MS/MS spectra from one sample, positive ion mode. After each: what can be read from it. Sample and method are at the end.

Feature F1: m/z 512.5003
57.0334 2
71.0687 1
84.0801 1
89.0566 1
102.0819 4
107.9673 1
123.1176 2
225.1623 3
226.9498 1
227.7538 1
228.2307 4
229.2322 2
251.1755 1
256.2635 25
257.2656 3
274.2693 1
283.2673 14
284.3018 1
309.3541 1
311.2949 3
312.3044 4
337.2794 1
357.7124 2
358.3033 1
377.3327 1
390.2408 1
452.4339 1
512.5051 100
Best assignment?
Ion formula probably C32H66NO3+. tR 200 s.
Fragment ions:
  57.0334: C3H5O+
  123.1176: C9H15+
  228.2307: C14H30NO+
  256.2635: C16H34NO+
  311.2949: C20H39O2+
  512.5051: precursor

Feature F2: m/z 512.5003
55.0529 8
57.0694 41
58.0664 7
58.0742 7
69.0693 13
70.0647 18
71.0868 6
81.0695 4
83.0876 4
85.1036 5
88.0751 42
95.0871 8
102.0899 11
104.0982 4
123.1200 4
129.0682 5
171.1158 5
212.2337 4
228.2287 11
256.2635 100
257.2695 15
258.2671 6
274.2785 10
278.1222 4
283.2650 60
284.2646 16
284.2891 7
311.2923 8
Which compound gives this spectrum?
Ion formula probably C32H66NO3+. A better scan would help confirm this. tR 200 s.
Fragment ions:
  55.0529: C4H7+
  57.0694: C4H9+
  58.0664: C3H8N+
  69.0693: C5H9+
  70.0647: C4H8N+
  71.0868: C5H11+
  88.0751: C4H10NO+
  102.0899: C5H12NO+
  256.2635: C16H34NO+
  283.2650: C18H35O2+
  311.2923: C20H39O2+

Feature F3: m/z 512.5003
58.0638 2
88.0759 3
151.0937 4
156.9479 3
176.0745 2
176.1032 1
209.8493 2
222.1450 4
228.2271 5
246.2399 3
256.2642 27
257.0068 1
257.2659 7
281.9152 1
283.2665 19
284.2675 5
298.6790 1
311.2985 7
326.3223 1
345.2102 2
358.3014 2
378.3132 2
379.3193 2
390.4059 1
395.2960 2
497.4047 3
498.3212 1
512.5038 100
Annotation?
Ion formula probably C32H66NO3+. A better scan would help confirm this. tR 202 s.

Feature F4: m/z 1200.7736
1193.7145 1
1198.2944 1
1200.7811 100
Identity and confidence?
Ion formula probably C73H108NaO12+. The selected precursor is its M+1 isotope peak. tR 204 s.

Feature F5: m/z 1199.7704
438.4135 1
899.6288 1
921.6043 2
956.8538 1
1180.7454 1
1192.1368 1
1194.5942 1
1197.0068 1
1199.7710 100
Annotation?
Ion formula C73H108NaO12+; adduct and structure open. A better scan would help confirm this. tR 205 s.

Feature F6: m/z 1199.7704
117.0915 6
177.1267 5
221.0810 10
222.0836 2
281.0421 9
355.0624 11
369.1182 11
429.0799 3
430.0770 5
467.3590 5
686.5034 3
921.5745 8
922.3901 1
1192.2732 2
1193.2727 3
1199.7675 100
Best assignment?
Likely Antioxidant 1010, CC(C)(C)c1cc(CCC(=O)OCC(COC(=O)CCc2cc(C(C)(C)C)c(O)c(C(C)(C)C)c2)(COC(=O)CCc2cc(C(C)(C)C)c(O)c(C(C)(C)C)c2)COC(=O)CCc2cc(C(C)(C)C)c(O)c(C(C)(C)C)c2)cc(C(C)(C)C)c1O (C73H108O12, [M+Na]+). A better scan would help confirm this. tR 205 s.
Candidates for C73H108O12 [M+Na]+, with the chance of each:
  86% Antioxidant 1010, CC(C)(C)c1cc(CCC(=O)OCC(COC(=O)CCc2cc(C(C)(C)C)c(O)c(C(C)(C)C)c2)(COC(=O)CCc2cc(C(C)(C)C)c(O)c(C(C)(C)C)c2)COC(=O)CCc2cc(C(C)(C)C)c(O)c(C(C)(C)C)c2)cc(C(C)(C)C)c1O
  14% something else
Fragment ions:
  117.0915: C6H13O2+
  177.1267: C12H17O+
  221.0810: C12H13O4+
  1199.7675: precursor

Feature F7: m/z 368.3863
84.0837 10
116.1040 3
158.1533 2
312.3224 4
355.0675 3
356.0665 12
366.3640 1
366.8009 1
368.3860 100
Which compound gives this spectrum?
Ion formula C24H50NO+; adduct and structure open. A better scan would help confirm this. tR 205 s.

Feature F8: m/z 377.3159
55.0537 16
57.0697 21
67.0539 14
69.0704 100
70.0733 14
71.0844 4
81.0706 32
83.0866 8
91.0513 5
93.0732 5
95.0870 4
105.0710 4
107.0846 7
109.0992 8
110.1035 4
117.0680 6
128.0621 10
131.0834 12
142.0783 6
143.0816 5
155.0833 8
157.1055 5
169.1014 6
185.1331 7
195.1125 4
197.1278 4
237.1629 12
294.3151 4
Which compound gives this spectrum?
Ion formula C28H41+; adduct and structure open. Likely class: Steroids and steroid derivatives. A better scan would help confirm this. tR 205 s.
Fragment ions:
  55.0537: C4H7+
  57.0697: C4H9+
  67.0539: C5H7+
  69.0704: C5H9+
  81.0706: C6H9+
  83.0866: C6H11+
  107.0846: C8H11+
  109.0992: C8H13+
  117.0680: C9H9+
  169.1014: C13H13+
  185.1331: C14H17+
  237.1629: C18H21+

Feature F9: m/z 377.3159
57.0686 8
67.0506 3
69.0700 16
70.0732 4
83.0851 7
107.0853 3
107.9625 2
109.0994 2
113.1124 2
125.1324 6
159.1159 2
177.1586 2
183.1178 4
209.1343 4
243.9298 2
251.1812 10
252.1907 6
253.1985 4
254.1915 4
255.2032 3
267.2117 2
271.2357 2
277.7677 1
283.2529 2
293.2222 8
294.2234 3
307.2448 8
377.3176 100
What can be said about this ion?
Ion formula probably C28H41+. A better scan would help confirm this. tR 206 s.

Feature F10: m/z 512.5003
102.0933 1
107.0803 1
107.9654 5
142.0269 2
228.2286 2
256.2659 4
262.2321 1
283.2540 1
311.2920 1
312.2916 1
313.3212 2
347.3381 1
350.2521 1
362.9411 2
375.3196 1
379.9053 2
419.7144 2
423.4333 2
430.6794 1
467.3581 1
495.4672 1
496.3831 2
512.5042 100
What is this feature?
Ion formula probably C32H66NO3+. A better scan would help confirm this. tR 207 s.

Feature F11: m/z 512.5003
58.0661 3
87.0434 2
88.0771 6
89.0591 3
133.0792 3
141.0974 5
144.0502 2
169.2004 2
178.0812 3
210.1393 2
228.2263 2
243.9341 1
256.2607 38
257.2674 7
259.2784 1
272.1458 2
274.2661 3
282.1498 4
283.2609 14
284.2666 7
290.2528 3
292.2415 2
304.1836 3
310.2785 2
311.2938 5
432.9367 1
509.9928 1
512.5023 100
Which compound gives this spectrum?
Ion formula probably C32H66NO3+. A better scan would help confirm this. tR 208 s.
Fragment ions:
  58.0661: C3H8N+
  87.0434: C4H7O2+
  256.2607: C16H34NO+
  283.2609: C18H35O2+
  311.2938: C20H39O2+
  512.5023: precursor

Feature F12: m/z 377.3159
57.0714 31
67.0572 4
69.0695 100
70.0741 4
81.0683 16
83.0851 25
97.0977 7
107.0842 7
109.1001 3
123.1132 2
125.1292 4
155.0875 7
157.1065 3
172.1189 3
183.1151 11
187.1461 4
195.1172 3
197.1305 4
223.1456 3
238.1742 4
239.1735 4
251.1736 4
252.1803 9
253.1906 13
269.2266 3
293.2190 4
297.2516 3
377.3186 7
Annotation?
Ion formula C28H41+; adduct and structure open. Likely class: Steroids and steroid derivatives. A better scan would help confirm this. tR 209 s.
Fragment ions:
  69.0695: C5H9+
  81.0683: C6H9+
  83.0851: C6H11+
  107.0842: C8H11+
  183.1151: C14H15+
  187.1461: C14H19+
  377.3186: precursor

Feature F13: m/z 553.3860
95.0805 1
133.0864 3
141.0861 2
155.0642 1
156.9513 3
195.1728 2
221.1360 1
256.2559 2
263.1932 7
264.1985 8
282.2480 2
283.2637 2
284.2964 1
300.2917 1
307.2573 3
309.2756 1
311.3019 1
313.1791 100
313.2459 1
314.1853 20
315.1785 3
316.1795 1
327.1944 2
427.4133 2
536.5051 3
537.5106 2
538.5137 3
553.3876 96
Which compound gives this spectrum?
Ion formula probably C30H58NaO5S+. tR 209 s.
Candidates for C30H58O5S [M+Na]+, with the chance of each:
  37% Didodecyl 3,3'-sulphinylbispropionate, CCCCCCCCCCCCOC(=O)CC[S+]([O-])CCC(=O)OCCCCCCCCCCCC
  63% something else

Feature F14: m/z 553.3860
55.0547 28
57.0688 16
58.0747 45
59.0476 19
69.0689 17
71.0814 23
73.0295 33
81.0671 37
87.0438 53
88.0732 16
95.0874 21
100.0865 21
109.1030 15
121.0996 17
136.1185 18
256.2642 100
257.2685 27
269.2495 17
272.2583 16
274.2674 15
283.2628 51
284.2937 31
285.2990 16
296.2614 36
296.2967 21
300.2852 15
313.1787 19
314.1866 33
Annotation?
Low-mass fragments fit 87.0438 C4H7O2+, 73.0295 C3H5O2+, 69.0689 C5H9+, 59.0476 C3H7O+, 57.0688 C4H9+, 55.0547 C4H7+. Formula: undetermined. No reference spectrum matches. tR 209 s.

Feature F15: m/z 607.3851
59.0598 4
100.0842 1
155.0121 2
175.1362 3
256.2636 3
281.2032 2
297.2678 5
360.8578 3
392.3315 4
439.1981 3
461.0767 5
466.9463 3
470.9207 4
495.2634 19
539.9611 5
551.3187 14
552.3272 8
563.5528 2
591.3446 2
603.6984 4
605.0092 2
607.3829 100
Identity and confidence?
Ion formula probably C38H56O4P+. A better scan would help confirm this. tR 210 s.

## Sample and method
Source: Antarctic bacteria
Instrument: Agilent QTOF
Run details: medium: IMA; treatment: untreated control
Study: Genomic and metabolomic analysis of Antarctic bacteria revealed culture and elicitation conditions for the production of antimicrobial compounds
